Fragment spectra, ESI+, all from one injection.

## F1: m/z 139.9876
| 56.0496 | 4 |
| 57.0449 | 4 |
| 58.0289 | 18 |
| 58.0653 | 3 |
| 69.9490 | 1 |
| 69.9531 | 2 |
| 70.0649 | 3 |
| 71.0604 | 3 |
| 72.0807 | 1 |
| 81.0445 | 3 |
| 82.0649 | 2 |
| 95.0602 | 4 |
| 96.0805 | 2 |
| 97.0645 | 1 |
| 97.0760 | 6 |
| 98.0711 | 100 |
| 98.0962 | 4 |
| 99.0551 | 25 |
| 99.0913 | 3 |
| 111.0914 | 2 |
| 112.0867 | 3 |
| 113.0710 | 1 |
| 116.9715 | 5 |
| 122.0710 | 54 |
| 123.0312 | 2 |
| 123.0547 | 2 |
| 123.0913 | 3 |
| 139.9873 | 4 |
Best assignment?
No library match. Formula: undetermined. Retention 10.2 min.

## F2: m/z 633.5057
| 67.0542 | 56 | <C5H7+>
| 69.0698 | 43 | <C5H9+>
| 71.0854 | 77 | <C5H11+>
| 79.0540 | 27 | <C6H7+>
| 81.0697 | 79 | <C6H9+>
| 83.0853 | 40 | <C6H11+>
| 91.0539 | 21 | <C7H7+>
| 93.0696 | 48 | <C7H9+>
| 95.0853 | 71 | <C7H11+>
| 97.1009 | 29 | <C7H13+>
| 99.0802 | 71 | <C6H11O+>
| 105.0696 | 24 | <C8H9+>
| 107.0852 | 35 | <C8H11+>
| 109.1009 | 45 | <C8H13+>
| 121.1008 | 38 |
| 135.1164 | 48 | <C10H15+>
| 147.1164 | 29 | <C11H15+>
| 149.1320 | 25 | <C11H17+>
| 151.1113 | 30 | <C10H15O+>
| 161.1320 | 40 | <C12H17+>
| 179.1425 | 48 | <C12H19O+>
| 277.2153 | 100 | <C18H29O2+>
| 295.2257 | 19 | <C18H31O3+>
| 337.2724 | 42 | <C21H37O3+>
| 339.2880 | 41 | <C21H39O3+>
| 351.2516 | 41 | <C21H35O4+>
| 353.2675 | 20 | <C21H37O4+>
| 615.4955 | 87 | <C39H67O5+ (loss of H2O)>
Which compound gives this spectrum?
Best ion formula, uncertain: C39H69O6+. Retention 10.3 min.

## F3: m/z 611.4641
| 67.0542 | 18 | <C5H7+>
| 69.0698 | 20 | <C5H9+>
| 81.0697 | 83 | <C6H9+>
| 93.0696 | 29 | <C7H9+>
| 95.0489 | 19 | <C6H7O+>
| 95.0852 | 85 | <C7H11+>
| 107.0852 | 51 | <C8H11+>
| 109.1009 | 67 | <C8H13+>
| 119.0852 | 32 | <C9H11+>
| 121.1008 | 56 |
| 123.0437 | 100 | <C7H7O2+>
| 133.1008 | 20 | <C10H13+>
| 135.1164 | 46 | <C10H15+>
| 141.0542 | 17 | <C7H9O3+>
| 185.0956 | 24 | <C13H13O+>
| 189.1632 | 20 | <C14H21+>
| 191.1788 | 46 | <C14H23+>
| 203.1061 | 26 | <C13H15O2+>
| 211.1112 | 17 | <C15H15O+>
| 221.1160 | 30 | <C13H17O3+>
| 225.1267 | 17 | <C16H17O+>
| 295.2047 | 27 | <C21H27O+>
| 313.2151 | 39 | <C21H29O2+>
| 331.2256 | 47 | <C21H31O3+>
| 349.2360 | 63 | <C21H33O4+>
| 471.4181 | 24 | <C32H55O2+>
| 593.4551 | 23 | <C39H61O4+ (loss of H2O)>
| 611.4639 | 66 | <C39H63O5+ precursor>
Best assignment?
Best ion formula, uncertain: C39H63O5+. Another ion of the same compound would help confirm this. Estimated probability 0.64. Retention 10.4 min.

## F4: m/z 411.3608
| 55.0544 | 7 | <C4H7+>
| 69.0698 | 20 | <C5H9+>
| 81.0697 | 10 | <C6H9+>
| 83.0489 | 7 | <C5H7O+>
| 83.0853 | 12 | <C6H11+>
| 95.0853 | 14 | <C7H11+>
| 97.0646 | 100 | <C6H9O+>
| 97.1010 | 10 | <C7H13+>
| 107.0852 | 8 | <C8H11+>
| 109.0645 | 90 | <C7H9O+>
| 109.1009 | 13 | <C8H13+>
| 119.0851 | 7 | <C9H11+>
| 121.1008 | 8 |
| 123.0800 | 9 | <C8H11O+>
| 143.0851 | 10 | <C11H11+>
| 147.1164 | 7 | <C11H15+>
| 170.1170 | 15 |
| 182.1171 | 70 |
| 196.0962 | 9 |
| 196.1327 | 8 |
| 213.1632 | 16 | <C16H21+>
| 214.1068 | 88 |
| 217.1940 | 8 | <C16H25+>
| 225.1631 | 11 | <C17H21+>
| 231.1736 | 9 | <C16H23O+>
| 313.2514 | 8 | <C22H33O+ (loss of C7H14)>
| 394.2726 | 21 |
| 411.3611 | 52 | <C29H47O+ precursor>
Which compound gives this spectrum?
Best ion formula, uncertain: C29H47O+. Another ion of the same compound would help confirm this. Estimated probability 0.71. Retention 10.3 min.

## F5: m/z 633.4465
| 67.0541 | 4 | <C5H7+>
| 69.0698 | 4 | <C5H9+>
| 79.0540 | 2 | <C6H7+>
| 81.0696 | 5 | <C6H9+>
| 83.0852 | 3 | <C6H11+>
| 93.0696 | 5 | <C7H9+>
| 95.0487 | 3 | <C6H7O+>
| 95.0852 | 4 | <C7H11+>
| 97.1009 | 3 | <C7H13+>
| 105.0695 | 2 | <C8H9+>
| 107.0852 | 4 | <C8H11+>
| 109.1009 | 3 | <C8H13+>
| 121.1007 | 3 |
| 133.1007 | 2 | <C10H13+>
| 135.1164 | 3 | <C10H15+>
| 147.1163 | 2 | <C11H15+>
| 149.1321 | 2 | <C11H17+>
| 151.1112 | 6 | <C10H15O+>
| 161.1320 | 3 | <C12H17+>
| 163.0360 | 9 | <C7H8NaO3+>
| 277.2152 | 19 | <C18H29O2+>
| 339.2880 | 9 | <C21H39O3+>
| 351.2518 | 4 | <C21H35O4+>
| 493.3997 | 39 | <C32H54NaO2+>
| 494.4034 | 8 |
| 615.4960 | 10 |
| 616.4988 | 2 |
| 633.4451 | 100 | <C39H62NaO5+ precursor>
Annotation?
C39H62NaO5+; most likely C39H62O5 as [M+Na]+. No structure assigned. A better scan would help confirm this. Estimated probability 0.73. Retention 10.4 min.

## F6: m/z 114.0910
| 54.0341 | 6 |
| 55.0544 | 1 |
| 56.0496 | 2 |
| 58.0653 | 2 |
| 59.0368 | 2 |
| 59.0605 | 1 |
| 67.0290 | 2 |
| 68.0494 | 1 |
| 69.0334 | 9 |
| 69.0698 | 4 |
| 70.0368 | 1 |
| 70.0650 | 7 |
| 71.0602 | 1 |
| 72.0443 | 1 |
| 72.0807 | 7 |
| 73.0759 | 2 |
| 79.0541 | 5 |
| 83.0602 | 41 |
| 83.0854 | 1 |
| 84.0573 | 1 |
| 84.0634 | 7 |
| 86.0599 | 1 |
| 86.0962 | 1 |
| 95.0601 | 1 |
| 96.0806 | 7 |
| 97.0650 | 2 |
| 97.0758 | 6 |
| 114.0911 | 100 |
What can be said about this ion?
C6H12NO+; most likely C6H11NO as [M+H]+. No structure assigned. Retention 10.3 min.

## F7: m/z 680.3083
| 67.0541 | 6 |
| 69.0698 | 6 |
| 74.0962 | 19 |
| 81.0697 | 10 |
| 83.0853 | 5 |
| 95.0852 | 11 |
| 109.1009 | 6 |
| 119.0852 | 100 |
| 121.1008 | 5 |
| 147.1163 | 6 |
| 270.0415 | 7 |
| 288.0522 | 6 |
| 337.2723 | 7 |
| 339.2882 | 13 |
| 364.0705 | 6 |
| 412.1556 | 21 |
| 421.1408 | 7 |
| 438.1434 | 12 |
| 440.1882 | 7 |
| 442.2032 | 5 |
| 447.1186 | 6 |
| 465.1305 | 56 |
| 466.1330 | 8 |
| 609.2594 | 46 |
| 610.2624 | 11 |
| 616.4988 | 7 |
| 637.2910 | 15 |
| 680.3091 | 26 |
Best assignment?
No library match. Tentative formulas, best first: C30H50NO16+ (90% of fragment height). By mass alone: 147.1163 C11H15+, 119.0852 C9H11+, 109.1009 C8H13+, 95.0852 C7H11+, 83.0853 C6H11+, 81.0697 C6H9+, 74.0962 C4H12N+, 69.0698 C5H9+, 67.0541 C5H7+. Retention 10.3 min.

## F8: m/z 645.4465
| 67.0544 | 1 |
| 81.0700 | 1 |
| 95.0854 | 2 |
| 105.0696 | 3 |
| 109.1011 | 1 |
| 147.1164 | 2 |
| 177.0518 | 57 |
| 178.0551 | 2 |
| 195.0639 | 1 |
| 213.0758 | 3 |
| 218.0780 | 4 |
| 303.2287 | 4 |
| 306.2780 | 1 |
| 353.2640 | 1 |
| 365.2075 | 100 | <C19H34KO4+>
| 366.2106 | 13 |
| 491.3842 | 12 | <C29H56KO3+>
| 492.3879 | 3 |
| 645.4421 | 44 | <C37H66KO6+ precursor>
Annotation?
Best ion formula, uncertain: C37H66KO6+. Retention 10.4 min.

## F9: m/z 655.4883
| 57.0701 | 2 | <C4H9+>
| 67.0542 | 5 | <C5H7+>
| 69.0698 | 3 | <C5H9+>
| 71.0853 | 2 | <C5H11+>
| 81.0697 | 5 | <C6H9+>
| 83.0853 | 3 | <C6H11+>
| 93.0696 | 3 | <C7H9+>
| 95.0852 | 6 | <C7H11+>
| 97.1009 | 1 | <C7H13+>
| 107.0852 | 2 | <C8H11+>
| 109.1009 | 5 | <C8H13+>
| 119.0852 | 2 | <C9H11+>
| 121.1006 | 2 |
| 123.1166 | 2 | <C9H15+>
| 135.1164 | 2 | <C10H15+>
| 177.1272 | 1 | <C12H17O+>
| 261.2198 | 2 | <C18H29O+>
| 301.2159 | 2 | <C20H29O2+>
| 303.2304 | 2 | <C20H31O2+>
| 313.2724 | 3 | <C19H37O3+>
| 319.2233 | 12 | <C18H32NaO3+>
| 320.2275 | 1 |
| 335.2583 | 2 | <C21H35O3+>
| 337.2720 | 3 | <C21H37O3+>
| 339.2871 | 1 | <C19H40NaO3+>
| 375.2494 | 17 | <C21H36NaO4+>
| 376.2511 | 2 |
| 655.4882 | 100 | <C39H68NaO6+ precursor>
Which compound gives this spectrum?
Best ion formula, uncertain: C39H68NaO6+. Retention 10.2 min.

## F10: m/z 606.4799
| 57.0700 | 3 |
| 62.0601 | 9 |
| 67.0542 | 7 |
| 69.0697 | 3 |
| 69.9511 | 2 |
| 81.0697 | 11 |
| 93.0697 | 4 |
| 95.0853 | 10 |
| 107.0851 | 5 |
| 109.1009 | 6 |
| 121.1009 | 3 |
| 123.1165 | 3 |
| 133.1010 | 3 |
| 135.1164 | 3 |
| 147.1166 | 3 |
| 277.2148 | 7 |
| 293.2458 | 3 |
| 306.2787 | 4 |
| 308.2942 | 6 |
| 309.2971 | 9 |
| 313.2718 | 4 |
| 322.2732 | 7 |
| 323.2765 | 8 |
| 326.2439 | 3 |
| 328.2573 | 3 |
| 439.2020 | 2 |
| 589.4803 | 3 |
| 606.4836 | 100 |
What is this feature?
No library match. Formula: undetermined. By mass alone: 147.1166 C11H15+, 135.1164 C10H15+, 133.1010 C10H13+, 123.1165 C9H15+, 109.1009 C8H13+, 107.0851 C8H11+, 95.0853 C7H11+, 93.0697 C7H9+, 81.0697 C6H9+, 69.0697 C5H9+, 67.0542 C5H7+, 62.0601 C2H8NO+, 57.0700 C4H9+. Retention 10.5 min.

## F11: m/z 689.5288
| 55.0544 | 1 |
| 57.0700 | 1 |
| 58.0652 | 1 |
| 67.0543 | 2 | <C5H7+>
| 69.0698 | 2 | <C5H9+>
| 81.0697 | 3 | <C6H9+>
| 83.0852 | 2 | <C6H11+>
| 93.0698 | 1 |
| 95.0854 | 3 | <C7H11+>
| 97.1011 | 1 | <C7H13+>
| 109.1006 | 2 | <C8H13+>
| 123.1164 | 1 |
| 263.2362 | 1 | <C18H31O+>
| 313.2733 | 2 | <C19H37O3+>
| 337.2721 | 3 | <C21H37O3+>
| 353.2650 | 22 | <C19H38NaO4+>
| 354.2683 | 2 |
| 393.2629 | 1 | <C23H37O5+>
| 409.2909 | 9 | <C22H42NaO5+>
| 410.2945 | 1 |
| 689.5292 | 100 | <C40H74NaO7+ precursor>
What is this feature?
Best ion formula, uncertain: C40H74NaO7+. A better scan would help confirm this. Estimated probability 0.69. Retention 10.3 min.

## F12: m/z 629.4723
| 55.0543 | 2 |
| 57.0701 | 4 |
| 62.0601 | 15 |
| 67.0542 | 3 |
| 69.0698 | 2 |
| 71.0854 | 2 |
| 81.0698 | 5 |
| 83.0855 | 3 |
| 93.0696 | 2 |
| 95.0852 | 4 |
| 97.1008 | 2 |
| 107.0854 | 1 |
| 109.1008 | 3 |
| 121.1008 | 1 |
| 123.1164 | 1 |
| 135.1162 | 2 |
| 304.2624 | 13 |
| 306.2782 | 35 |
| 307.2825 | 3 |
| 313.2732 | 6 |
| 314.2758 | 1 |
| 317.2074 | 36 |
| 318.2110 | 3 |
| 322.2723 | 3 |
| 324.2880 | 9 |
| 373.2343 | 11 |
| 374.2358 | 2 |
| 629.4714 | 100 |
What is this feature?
Best ion formula, uncertain: C37H66NaO6+. A better scan would help confirm this. Retention 10.4 min.

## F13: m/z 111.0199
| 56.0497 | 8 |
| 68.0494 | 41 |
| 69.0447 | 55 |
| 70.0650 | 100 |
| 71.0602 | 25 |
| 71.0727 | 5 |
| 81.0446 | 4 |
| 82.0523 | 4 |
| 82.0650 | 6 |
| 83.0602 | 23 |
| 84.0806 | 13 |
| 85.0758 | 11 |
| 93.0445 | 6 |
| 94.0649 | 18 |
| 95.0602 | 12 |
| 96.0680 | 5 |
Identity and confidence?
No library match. Formula: undetermined. Retention 10.4 min.

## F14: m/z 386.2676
| 81.0695 | 5 | <C6H9+>
| 95.0853 | 10 | <C7H11+>
| 97.0647 | 5 | <C6H9O+>
| 105.0696 | 5 | <C8H9+>
| 107.0852 | 5 | <C8H11+>
| 109.1007 | 4 | <C8H13+>
| 119.0852 | 7 | <C9H11+>
| 121.1006 | 5 |
| 135.1165 | 5 | <C10H15+>
| 145.1007 | 7 | <C11H13+>
| 147.1163 | 6 | <C11H15+>
| 170.1170 | 41 | <C9H16NO2+>
| 173.1321 | 31 | <C13H17+>
| 175.1478 | 9 | <C13H19+>
| 182.1170 | 8 | <C10H16NO2+>
| 187.1476 | 8 | <C14H19+>
| 189.1642 | 6 | <C14H21+>
| 191.1792 | 13 | <C14H23+>
| 196.0958 | 9 | <C10H14NO3+>
| 196.1330 | 22 | <C11H18NO2+>
| 199.1477 | 10 | <C15H19+>
| 214.1068 | 100 |
| 215.1107 | 6 |
| 247.1660 | 8 |
| 311.1864 | 7 |
| 368.2575 | 39 | <C24H34NO2+ (loss of H2O)>
| 369.2618 | 7 |
| 386.2676 | 47 | <C24H36NO3+ precursor>
What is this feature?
C24H36NO3+; most likely C24H35NO3 as [M+H]+. No structure assigned. Estimated probability 0.91. Retention 10.4 min.

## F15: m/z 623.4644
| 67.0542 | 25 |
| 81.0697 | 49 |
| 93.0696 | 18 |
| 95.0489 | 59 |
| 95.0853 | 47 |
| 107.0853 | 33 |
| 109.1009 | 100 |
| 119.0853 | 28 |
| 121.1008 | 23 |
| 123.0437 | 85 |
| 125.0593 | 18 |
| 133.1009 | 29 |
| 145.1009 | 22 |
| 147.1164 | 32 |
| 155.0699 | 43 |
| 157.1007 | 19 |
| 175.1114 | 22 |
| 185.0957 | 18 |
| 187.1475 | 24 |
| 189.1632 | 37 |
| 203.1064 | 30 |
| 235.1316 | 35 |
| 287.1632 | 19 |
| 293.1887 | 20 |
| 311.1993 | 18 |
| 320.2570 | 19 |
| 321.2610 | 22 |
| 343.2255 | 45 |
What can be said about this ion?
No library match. Tentative formulas, best first: C40H63O5+ (96% of fragment height). The first would be C40H62O5 as [M+H]+. Under C40H63O5+: fragments: 343.2255 C22H31O3+, 311.1993 C21H27O2+, 293.1887 C21H25O+, 287.1632 C18H23O3+, 235.1316 C14H19O3+, 203.1064 C13H15O2+, 189.1632 C14H21+, 187.1475 C14H19+, 185.0957 C13H13O+, 175.1114 C12H15O+, 157.1007 C12H13+, 155.0699 C8H11O3+, 147.1164 C11H15+, 145.1009 C11H13+, 133.1009 C10H13+, 125.0593 C7H9O2+, 123.0437 C7H7O2+, 119.0853 C9H11+, 109.1009 C8H13+, 107.0853 C8H11+, 95.0853 C7H11+, 95.0489 C6H7O+, 93.0696 C7H9+, 81.0697 C6H9+, 67.0542 C5H7+. Retention 10.2 min.

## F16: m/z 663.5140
| 57.0700 | 2 | <C4H9+>
| 58.0652 | 1 |
| 59.0604 | 1 |
| 67.0542 | 1 | <C5H7+>
| 69.0698 | 1 | <C5H9+>
| 71.0854 | 1 | <C5H11+>
| 81.0695 | 1 | <C6H9+>
| 93.0699 | 1 | <C7H9+>
| 95.0850 | 2 | <C7H11+>
| 109.1008 | 1 | <C8H13+>
| 121.1009 | 1 |
| 135.1162 | 1 | <C10H15+>
| 277.2160 | 1 | <C18H29O2+>
| 308.1476 | 1 |
| 313.2724 | 2 | <C19H37O3+>
| 327.0779 | 1 |
| 351.2495 | 14 | <C19H36NaO4+>
| 352.2521 | 2 |
| 383.1392 | 3 |
| 407.2750 | 4 | <C22H40NaO5+>
| 439.2023 | 4 |
| 440.2066 | 1 |
| 495.2651 | 7 |
| 496.2688 | 1 |
| 551.3271 | 2 |
| 552.3309 | 1 |
| 607.3874 | 2 |
| 663.5151 | 100 | <C38H72NaO7+ precursor>
Identity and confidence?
Best ion formula, uncertain: C38H72NaO7+. Retention 10.3 min.

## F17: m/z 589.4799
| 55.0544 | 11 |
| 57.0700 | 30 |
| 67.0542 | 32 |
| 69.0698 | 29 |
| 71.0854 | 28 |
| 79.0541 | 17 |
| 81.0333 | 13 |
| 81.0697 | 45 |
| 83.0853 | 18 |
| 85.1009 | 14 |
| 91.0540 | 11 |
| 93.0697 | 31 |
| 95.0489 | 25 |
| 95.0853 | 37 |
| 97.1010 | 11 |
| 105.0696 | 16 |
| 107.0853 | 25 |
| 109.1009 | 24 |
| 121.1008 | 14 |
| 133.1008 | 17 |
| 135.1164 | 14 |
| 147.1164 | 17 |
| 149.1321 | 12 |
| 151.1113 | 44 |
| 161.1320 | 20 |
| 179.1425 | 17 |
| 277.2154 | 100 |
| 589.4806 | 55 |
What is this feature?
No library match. Tentative formulas, best first: C37H65O5+ (100% of fragment height). Under C37H65O5+: main product ions: 277.2154 C18H29O2+, 179.1425 C12H19O+, 161.1320 C12H17+, 151.1113 C10H15O+, 149.1321 C11H17+, 147.1164 C11H15+, 135.1164 C10H15+, 133.1008 C10H13+, 109.1009 C8H13+, 107.0853 C8H11+, 105.0696 C8H9+, 97.1010 C7H13+, 95.0853 C7H11+, 95.0489 C6H7O+, 93.0697 C7H9+, 91.0540 C7H7+, 85.1009 C6H13+, 83.0853 C6H11+, 81.0697 C6H9+, 81.0333 C5H5O+, 79.0541 C6H7+, 71.0854 C5H11+, 69.0698 C5H9+, 67.0542 C5H7+, 57.0700 C4H9+, 55.0544 C4H7+. Retention 10.4 min.

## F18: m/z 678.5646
| 67.0542 | 20 | <C5H7+>
| 69.0698 | 20 | <C5H9+>
| 71.0854 | 23 | <C5H11+>
| 79.0540 | 11 | <C6H7+>
| 81.0697 | 33 | <C6H9+>
| 83.0853 | 18 | <C6H11+>
| 93.0697 | 20 | <C7H9+>
| 95.0853 | 32 | <C7H11+>
| 97.1010 | 11 | <C7H13+>
| 99.0802 | 25 | <C6H11O+>
| 107.0852 | 17 | <C8H11+>
| 109.1010 | 19 | <C8H13+>
| 121.1009 | 19 |
| 135.1165 | 23 | <C10H15+>
| 147.1165 | 10 | <C11H15+>
| 149.1319 | 14 | <C11H17+>
| 151.1113 | 12 | <C10H15O+>
| 161.1319 | 16 | <C12H17+>
| 179.1426 | 31 | <C12H19O+>
| 261.2205 | 17 | <C18H29O+>
| 277.2153 | 58 | <C18H29O2+>
| 295.2257 | 12 | <C18H31O3+>
| 337.2721 | 25 | <C21H37O3+>
| 339.2881 | 50 | <C21H39O3+>
| 351.2519 | 43 | <C21H35O4+>
| 607.2648 | 10 |
| 615.4957 | 100 | <C39H67O5+ (loss of C2H9NO)>
| 616.4990 | 27 |
Annotation?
C41H76NO6+; most likely C41H72O6 as [M+NH4]+. No structure assigned. Estimated probability 0.88. Retention 10.3 min.

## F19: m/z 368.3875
| 57.0700 | 1 | <C4H9+>
| 71.0854 | 1 | <C5H11+>
| 74.0963 | 1 | <C4H12N+>
| 130.1588 | 10 | <C8H20N+>
| 131.1622 | 1 |
| 256.2635 | 1 | <C16H34NO+>
| 312.3250 | 5 | <C20H42NO+ (loss of C4H8)>
| 368.3873 | 100 | <C24H50NO+ precursor>
Best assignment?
Tentatively N,N-dibutylhexadecanamide, CCCCCCCCCCCCCCCC(=O)N(CCCC)CCCC or a related isomer (C24H49NO, [M+H]+). Estimated probability 0.51. Retention 10.2 min.
Candidates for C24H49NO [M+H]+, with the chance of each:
- N,N-dibutylhexadecanamide, CCCCCCCCCCCCCCCC(=O)N(CCCC)CCCC: 0.51
- none of these: 0.49

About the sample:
Sample origin: Alternaria
MS platform: Q Exactive
Sample metadata: material: fungal culture extract; extract: ethyl acetate; method: C18 reverse phase, positive ESI, Q Exactive; time: 3 weeks
Study: Chemical and Genetic Fungal Diversity
